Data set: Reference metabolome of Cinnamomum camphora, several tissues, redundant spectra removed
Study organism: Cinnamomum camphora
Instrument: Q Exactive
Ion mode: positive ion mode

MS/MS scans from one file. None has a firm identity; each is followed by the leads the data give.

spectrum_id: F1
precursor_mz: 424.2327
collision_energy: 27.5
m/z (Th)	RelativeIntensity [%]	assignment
67.055	29	C5H7+
81.070	25	C6H9+
107.050	24	C7H7O+
151.075	100	C9H11O2+
163.075	35	C10H11O2+
164.083	23	C10H12O2+•
179.107	83	C11H15O2+
195.102	56	C11H15O3+
272.065	23
287.128	54
//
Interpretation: Ion formula probably C22H34NO7+.

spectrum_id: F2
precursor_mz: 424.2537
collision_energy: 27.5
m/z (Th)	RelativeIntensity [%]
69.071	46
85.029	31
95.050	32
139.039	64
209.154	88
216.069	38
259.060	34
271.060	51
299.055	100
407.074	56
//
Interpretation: By mass alone: 139.039 C7H7O3+, 95.050 C6H7O+, 85.029 C4H5O2+. Formula: undetermined. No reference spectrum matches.

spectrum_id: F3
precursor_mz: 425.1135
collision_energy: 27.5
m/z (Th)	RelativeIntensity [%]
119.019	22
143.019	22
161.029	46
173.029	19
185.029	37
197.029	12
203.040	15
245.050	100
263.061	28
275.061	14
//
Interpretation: Losses from the precursor: C6H10O5 to 263.061, C6H12O6 to 245.050. Formula: undetermined. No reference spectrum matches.

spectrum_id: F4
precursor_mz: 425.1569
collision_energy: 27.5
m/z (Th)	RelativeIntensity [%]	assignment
81.070	9	C6H9+
91.055	6	C7H7+
95.086	8	C7H11+
123.044	12	C7H7O2+
151.039	6	C8H7O3+
165.091	8	C10H13O2+
177.055	7	C10H9O3+
273.148	8	C17H21O3+ (loss of C5H5NaO4)
303.086	11	C16H15O6+ (loss of C6H11NaO)
425.156	100	C22H26NaO7+ precursor
//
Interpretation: Ion formula probably C22H26NaO7+.

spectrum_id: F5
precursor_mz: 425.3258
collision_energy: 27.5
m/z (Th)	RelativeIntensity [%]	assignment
67.055	53	C5H7+
69.071	92	C5H9+
81.070	72	C6H9+
83.086	44	C6H11+
91.055	49	C7H7+
93.070	58	C7H9+
95.086	100	C7H11+
109.101	44	C8H13+
133.101	44	C10H13+
149.060	43	C9H9O2+
//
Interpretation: Likely formula C25H44O5 ([M+H]+, ion C25H45O5+).

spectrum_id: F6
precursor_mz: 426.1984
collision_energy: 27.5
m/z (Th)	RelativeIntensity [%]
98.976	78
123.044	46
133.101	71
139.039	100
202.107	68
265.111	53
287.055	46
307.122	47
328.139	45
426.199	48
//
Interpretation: By mass alone: 139.039 C7H7O3+, 133.101 C10H13+, 123.044 C7H7O2+. Formula: undetermined. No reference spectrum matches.

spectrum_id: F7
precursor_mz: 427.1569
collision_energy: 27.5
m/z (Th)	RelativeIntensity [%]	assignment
139.039	6	C7H7O3+
150.077	100	C6H8N5+
295.115	18	C11H15N6O4+ (loss of C5H8O4)
//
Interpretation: [M+H]+ of C16H22N6O8; best candidate, uncertain: CC(O)C(NC(=O)N(C)c1ncnc2c1ncn2C1OC(CO)C(O)C1O)C(=O)O. Likely class: Purine nucleosides.
Candidates for C16H22N6O8 [M+H]+, with the chance of each: CC(O)C(NC(=O)N(C)c1ncnc2c1ncn2C1OC(CO)C(O)C1O)C(=O)O: 0.54 | something else: 0.46

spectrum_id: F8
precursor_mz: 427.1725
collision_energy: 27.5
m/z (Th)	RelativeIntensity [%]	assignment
69.070	2	C5H9+
81.070	6	C6H9+
93.070	3	C7H9+
95.086	4	C7H11+
105.070	3	C8H9+
107.086	2	C8H11+
151.075	2	C9H11O2+
165.091	3	C10H13O2+
397.163	8	C21H26NaO6+ (loss of CH2O)
427.173	100	C22H28NaO7+ precursor
//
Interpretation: Ion formula probably C22H28NaO7+.

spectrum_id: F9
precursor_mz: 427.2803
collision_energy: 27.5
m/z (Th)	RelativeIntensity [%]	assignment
69.071	10	C5H9+
86.097	100	C5H12N+
186.149	77	C10H20NO2+
214.144	29	C11H20NO3+
314.196	11	C16H28NO5+ (loss of C6H11NO)
399.284	5	C21H39N2O5+ (loss of CO)
//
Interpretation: Likely formula C22H38N2O6 ([M+H]+, ion C22H39N2O6+). Likely class: Peptidomimetics.
Candidates for C22H38N2O6 [M+H]+, with the chance of each: Angolide, CCC(C)C1N=C(O)C(C(C)C)OC(=O)C(C(C)CC)N=C(O)C(C(C)C)OC1=O: 0.43 | CC(C)C1OC(=O)C(C(C)C)N(C)C(=O)C(C(C)C)OC(=O)C(C(C)C)N(C)C1=O: 0.16 | something else: 0.41

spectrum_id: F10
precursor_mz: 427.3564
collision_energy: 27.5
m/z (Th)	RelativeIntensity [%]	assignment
69.071	23	C5H9+
81.070	10	C6H9+
83.086	9	C6H11+
95.086	8	C7H11+
137.096	10	C9H13O+
149.096	10	C10H13O+
165.091	100	C10H13O2+
177.091	8	C11H13O2+
205.122	12	C13H17O2+
427.358	12	C29H47O2+ precursor
//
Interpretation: Likely formula C29H46O2 ([M+H]+, ion C29H47O2+). Likely class: Prenol lipids.
Candidates for C29H46O2 [M+H]+, with the chance of each: CC(C)=CCCC(C)=CCCC(C)CCCC1(C)CCc2c(C)c(O)c(C)c(C)c2O1: 0.49 | something else: 0.51

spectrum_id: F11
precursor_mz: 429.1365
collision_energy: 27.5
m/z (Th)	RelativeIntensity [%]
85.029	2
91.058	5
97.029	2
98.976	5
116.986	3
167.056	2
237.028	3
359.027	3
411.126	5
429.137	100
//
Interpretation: Losses from the precursor: H2O to 411.126. By mass alone: 97.029 C5H5O2+. Formula: undetermined. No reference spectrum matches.

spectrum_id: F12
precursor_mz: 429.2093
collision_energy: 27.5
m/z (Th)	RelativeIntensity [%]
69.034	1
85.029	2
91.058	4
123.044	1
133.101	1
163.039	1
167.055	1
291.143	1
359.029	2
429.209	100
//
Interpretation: By mass alone: 133.101 C10H13+, 123.044 C7H7O2+. Formula: undetermined. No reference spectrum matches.

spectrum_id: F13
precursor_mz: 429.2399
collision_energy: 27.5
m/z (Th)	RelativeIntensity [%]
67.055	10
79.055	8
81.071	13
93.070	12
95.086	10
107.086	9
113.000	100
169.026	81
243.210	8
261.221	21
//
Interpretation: Ranked ion formulas (unconfirmed): C22H38O6P+ (score 0.65, explains 83%). Top candidate: [M+H]+ of C22H37O6P. Under C22H38O6P+: assigned ions: 261.221 C18H29O+, 243.210 C18H27+, 169.026 C4H10O5P+, 113.000 CH6O4P+, 107.086 C8H11+, 95.086 C7H11+, 93.070 C7H9+, 81.071 C6H9+, 79.055 C6H7+, 67.055 C5H7+. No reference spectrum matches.

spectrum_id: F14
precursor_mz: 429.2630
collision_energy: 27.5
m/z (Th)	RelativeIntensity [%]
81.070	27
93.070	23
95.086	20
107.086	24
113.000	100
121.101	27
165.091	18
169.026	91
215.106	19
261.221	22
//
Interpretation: By mass alone: 121.101 C9H13+, 107.086 C8H11+, 95.086 C7H11+, 93.070 C7H9+, 81.070 C6H9+. Formula: undetermined. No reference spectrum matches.

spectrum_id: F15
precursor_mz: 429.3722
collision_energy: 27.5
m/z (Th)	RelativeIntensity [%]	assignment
57.071	5	C4H9+
71.086	4	C5H11+
81.070	5	C6H9+
109.101	4	C8H13+
137.096	10	C9H13O+
149.096	7	C10H13O+
165.091	100	C10H13O2+
205.122	21	C13H17O2+
429.373	11	C29H49O2+ precursor
//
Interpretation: Likely formula C29H48O2 ([M+H]+, ion C29H49O2+). Likely class: Prenol lipids.
Candidates, with the chance of each: Cc1c(C)c2c(c(C)c1O)CCC(C)(C=CCC(C)CCCC(C)CCCC(C)C)O2 as [M+H]+: 0.15 | Cc1c(C)c2c(c(C)c1O)CCC(C)(CCCC(C)CCCC(C)CCCC(C)(C)O)O2 as [M+H-H2O]+: 0.06 | Cc1c(C)c2c(c(C)c1O)CCC(C)(CCCC(C)CC(O)CC(C)CCCC(C)C)O2 as [M+H-H2O]+: 0.03 | something else: 0.76

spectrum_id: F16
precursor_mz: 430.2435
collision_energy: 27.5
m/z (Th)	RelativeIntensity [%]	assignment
69.034	33	C4H5O+
73.029	39	C3H5O2+
85.029	69	C4H5O2+
97.029	39	C5H5O2+
119.107	100	C6H15O2+
121.101	21	C9H13+
127.039	21	C6H7O3+
133.049	22	C5H9O4+
145.050	20	C6H9O4+
250.180	70	C15H24NO2+ (loss of C6H12O6)
//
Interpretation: Ion formula probably C21H36NO8+.

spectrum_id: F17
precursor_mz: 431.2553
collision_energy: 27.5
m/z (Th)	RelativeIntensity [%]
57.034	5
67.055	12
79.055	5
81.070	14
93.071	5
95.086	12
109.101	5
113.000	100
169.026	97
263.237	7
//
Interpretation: Ranked ion formulas (unconfirmed): C22H40O6P+ (score 0.60, explains 77%); C24H40KO4+ (score 0.17, explains 77%); C27H36NaO3+ (score 0.10, explains 77%). Top candidate: [M+H]+ of C22H39O6P. Under C22H40O6P+: main product ions: 263.237 C18H31O+, 169.026 C4H10O5P+, 113.000 CH6O4P+, 109.101 C8H13+, 95.086 C7H11+, 93.071 C7H9+, 81.070 C6H9+, 79.055 C6H7+, 67.055 C5H7+, 57.034 C3H5O+. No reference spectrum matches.

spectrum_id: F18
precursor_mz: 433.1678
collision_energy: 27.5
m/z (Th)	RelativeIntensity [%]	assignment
85.029	1	C4H5O2+
107.050	2	C7H7O+
123.045	1	C7H7O2+
127.039	1	C6H7O3+
147.044	1	C9H7O2+
259.079	1	C9H16NaO7+ (loss of C8H14O4)
271.114	2
289.113	1	C9H21O10+ (loss of C8H9NaO)
401.142	2	C16H26NaO10+ (loss of CH4O)
433.168	100	C17H30NaO11+ precursor
//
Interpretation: Ion formula probably C17H30NaO11+.

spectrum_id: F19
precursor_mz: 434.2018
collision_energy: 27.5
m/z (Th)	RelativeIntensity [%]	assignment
57.034	11	C3H5O+
71.050	76	C4H7O+
75.045	4	C3H7O2+
83.050	9	C5H7O+
85.029	100	C4H5O2+
91.055	24	C7H7+
97.029	6	C5H5O2+
129.055	39	C6H9O3+
147.065	19	C6H11O4+
164.091	5	C6H14NO4+
//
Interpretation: [M+NH4]+ of C19H28O10; a weak lead is CC1OC(OC2C(OCc3ccccc3)OC(CO)C(O)C2O)C(O)C(O)C1O or something close to it. Likely class: Organooxygen compounds.
Candidates for C19H28O10 [M+NH4]+, with the chance of each: hydrangeifolin I, CC1OC(OCC2OC(OCc3ccccc3)C(O)C(O)C2O)C(O)C(O)C1O: 0.15 | CC1OC(OC2C(OCc3ccccc3)OC(CO)C(O)C2O)C(O)C(O)C1O: 0.12 | something else: 0.73

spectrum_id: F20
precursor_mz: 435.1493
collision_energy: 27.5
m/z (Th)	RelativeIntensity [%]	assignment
85.029	46	C4H5O2+
123.044	22	C7H7O2+
137.060	50	C8H9O2+
141.055	23	C7H9O3+
153.055	44	C8H9O3+
165.055	100	C9H9O3+
183.065	83	C9H11O4+
207.065	24	C11H11O4+
219.065	29	C12H11O4+
237.075	38	C12H13O5+ (loss of C6H14O7)
//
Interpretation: [M+H]+ of C18H26O12; a weak lead is COc1cc(O)c(C2OC(CO)C(O)C(O)C2OC2OCC(O)(CO)C2O)c(O)c1 or something close to it. Likely class: Organooxygen compounds.
Candidates for C18H26O12 [M+H]+, with the chance of each: COc1cc(O)c(C2OC(CO)C(O)C(O)C2OC2OCC(O)(CO)C2O)c(O)c1: 0.41 | something else: 0.59

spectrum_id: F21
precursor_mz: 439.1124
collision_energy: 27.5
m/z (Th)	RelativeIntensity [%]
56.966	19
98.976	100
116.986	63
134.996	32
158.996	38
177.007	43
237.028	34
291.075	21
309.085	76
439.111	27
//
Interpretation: Probably not a sample metabolite as such: calcium adduct ion, CaC15H27O12+.

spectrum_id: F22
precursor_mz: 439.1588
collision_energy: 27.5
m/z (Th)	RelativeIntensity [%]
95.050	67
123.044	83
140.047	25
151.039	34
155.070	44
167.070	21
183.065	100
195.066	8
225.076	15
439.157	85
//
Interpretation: Ranked ion formulas (unconfirmed): C21H27O10+ (score 0.66, explains 85%). Top candidate: [M+H]+ of C21H26O10. Under C21H27O10+: fragments: 225.076 C11H13O5+, 195.066 C10H11O4+, 183.065 C9H11O4+, 167.070 C9H11O3+, 155.070 C8H11O3+, 151.039 C8H7O3+, 123.044 C7H7O2+, 95.050 C6H7O+. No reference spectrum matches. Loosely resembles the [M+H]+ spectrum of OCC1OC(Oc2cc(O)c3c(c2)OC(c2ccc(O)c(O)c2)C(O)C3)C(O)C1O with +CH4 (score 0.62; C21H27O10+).

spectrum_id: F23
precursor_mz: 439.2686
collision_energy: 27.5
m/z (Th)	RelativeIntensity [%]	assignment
67.055	100	C5H7+
81.034	34	C5H5O+
81.070	28	C6H9+
85.029	19	C4H5O2+
91.055	21	C7H7+
109.101	70	C8H13+
173.117	21	C9H17O3+
193.122	37	C12H17O2+
211.133	41	C12H19O3+
439.268	62	C24H39O7+ precursor
//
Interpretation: Likely formula C24H38O7 ([M+H]+, ion C24H39O7+).

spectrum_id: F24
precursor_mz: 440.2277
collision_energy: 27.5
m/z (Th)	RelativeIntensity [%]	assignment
81.070	35	C6H9+
110.037	24	C6H6O2+•
123.044	43	C7H7O2+
125.060	52	C7H9O2+
135.044	56	C8H7O2+
139.039	38	C7H7O3+
151.075	91	C9H11O2+
153.054	100	C8H9O3+
163.039	31	C9H7O3+
195.102	31	C11H15O3+
//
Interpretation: Likely formula C22H30O8 ([M+NH4]+, ion C22H34NO8+).

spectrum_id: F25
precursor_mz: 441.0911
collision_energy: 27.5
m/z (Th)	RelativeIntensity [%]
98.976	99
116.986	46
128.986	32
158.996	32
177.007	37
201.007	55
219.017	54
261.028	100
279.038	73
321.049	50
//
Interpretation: Likely metal adduct ion.

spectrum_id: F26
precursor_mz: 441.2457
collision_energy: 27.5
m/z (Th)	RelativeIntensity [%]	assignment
81.070	1	C6H9+
91.055	1	C7H7+
95.086	1	C7H11+
107.086	1	C8H11+
123.044	2	C7H7O2+
147.044	1	C9H7O2+
163.039	1	C9H7O3+
203.052	6	C6H12NaO6+
261.182	2	C15H26NaO2+ (loss of C6H12O6)
441.246	100	C21H38NaO8+ precursor
//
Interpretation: Ion formula probably C21H38NaO8+.
Candidates for C21H38O8 [M+Na]+, with the chance of each: C=CC(C)(O)CCC=C(C)CCC(O)C(C)(C)OC1OC(CO)C(O)C(O)C1O: 0.08 | C=CC(C)(O)CCC(C)=CCCC(O)C(C)(C)OC1OC(CO)C(O)C(O)C1O: 0.07 | C=CC(C)(O)CCC=C(C)CCC(OC1OC(CO)C(O)C(O)C1O)C(C)(C)O: 0.04 | something else: 0.81

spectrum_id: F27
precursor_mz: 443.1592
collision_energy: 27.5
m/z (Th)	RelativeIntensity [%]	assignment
55.042	5
81.045	21	C4H5N2+
82.053	9
85.029	4	C4H5O2+
122.071	100	C6H8N3+
123.079	94	C6H9N3+•
281.107	58	C12H17N4O2S+ (loss of C6H10O5)
443.159	73	C18H27N4O7S+ precursor
//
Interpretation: Ion formula probably C18H27N4O7S+.
Candidates for C18H26N4O7S [M+H]+, with the chance of each: Cc1ncc(Cn2c(C)c(CCOC3OC(CO)C(O)C(O)C3O)sc2=O)c(N)n1 (in silico): 0.17 | something else: 0.83

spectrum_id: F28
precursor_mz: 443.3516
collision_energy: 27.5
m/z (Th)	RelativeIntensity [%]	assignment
69.071	27	C5H9+
81.070	30	C6H9+
93.070	17	C7H9+
95.086	25	C7H11+
105.070	22	C8H9+
107.086	18	C8H11+
143.086	18	C11H11+
189.091	20	C12H13O2+
425.341	23	C29H45O2+ (loss of H2O)
443.352	100	C29H47O3+ precursor
//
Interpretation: Likely formula C29H46O3 ([M+H]+, ion C29H47O3+).

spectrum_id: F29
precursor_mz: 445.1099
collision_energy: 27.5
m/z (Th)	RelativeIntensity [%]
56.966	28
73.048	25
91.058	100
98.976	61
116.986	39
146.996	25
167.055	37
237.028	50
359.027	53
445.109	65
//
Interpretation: Formula: undetermined. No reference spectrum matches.

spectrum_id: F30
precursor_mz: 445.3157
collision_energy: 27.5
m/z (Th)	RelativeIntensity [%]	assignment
69.071	42	C5H9+
81.070	92	C6H9+
85.029	38	C4H5O2+
93.070	40	C7H9+
95.086	100	C7H11+
107.086	30	C8H11+
109.101	54	C8H13+
123.117	29	C9H15+
149.132	29	C11H17+
247.242	49	C18H31+ (loss of C6H14O7)
//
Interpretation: Ion formula probably C24H45O7+.
